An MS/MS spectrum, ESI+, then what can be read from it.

spec = Spectrum(id=1, precursor=739.8011, productMz=np.array([354.4082, 355.4124, 370.4048, 371.4084]), rel_int=np.array([999, 109, 122, 33]), label=["C24H52N+", "", "C24H52NO+", ""])
-> C48H103N2O2+; most likely C24H51NO as [2M+H]+. No structure assigned. This ion alone may not settle the call. Estimated probability 0.76. Elutes at 4.5 min.

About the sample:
MS platform: maXis
Sample metadata: run type: standard; material: synthetic acyl ester mixture with fatty acid C17:0; method: LC-MS/MS, maXis Q-ToF, positive mode
Project: Synthetic mixtures of acyl esters
MassIVE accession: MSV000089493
